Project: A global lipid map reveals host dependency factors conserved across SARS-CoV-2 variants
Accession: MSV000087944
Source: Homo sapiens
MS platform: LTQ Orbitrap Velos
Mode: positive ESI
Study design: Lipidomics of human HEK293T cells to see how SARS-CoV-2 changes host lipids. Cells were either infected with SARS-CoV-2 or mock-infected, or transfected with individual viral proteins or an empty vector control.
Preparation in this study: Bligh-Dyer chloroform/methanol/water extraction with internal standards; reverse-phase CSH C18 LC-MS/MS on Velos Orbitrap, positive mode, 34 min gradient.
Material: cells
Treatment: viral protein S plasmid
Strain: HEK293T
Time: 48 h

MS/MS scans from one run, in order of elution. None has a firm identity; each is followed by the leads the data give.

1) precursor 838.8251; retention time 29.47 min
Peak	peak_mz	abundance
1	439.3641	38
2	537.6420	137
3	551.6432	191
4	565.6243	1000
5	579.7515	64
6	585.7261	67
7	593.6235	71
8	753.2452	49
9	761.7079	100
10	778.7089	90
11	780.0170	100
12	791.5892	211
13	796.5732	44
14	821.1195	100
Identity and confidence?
Tentative composition C53H108NO5+. A better scan would help confirm this.

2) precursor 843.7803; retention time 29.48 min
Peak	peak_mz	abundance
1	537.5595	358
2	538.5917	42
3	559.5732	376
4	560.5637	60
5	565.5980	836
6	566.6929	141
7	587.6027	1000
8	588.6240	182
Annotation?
Tentative composition C53H104NaO5+. Another ion of the same compound would help confirm this.

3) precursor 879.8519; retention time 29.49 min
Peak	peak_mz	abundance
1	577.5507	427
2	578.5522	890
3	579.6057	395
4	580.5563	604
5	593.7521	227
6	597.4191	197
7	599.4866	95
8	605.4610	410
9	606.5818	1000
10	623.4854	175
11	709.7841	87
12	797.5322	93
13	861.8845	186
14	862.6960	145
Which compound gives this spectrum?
Tentative composition C55H111N2O5+. Another ion of the same compound would help confirm this.
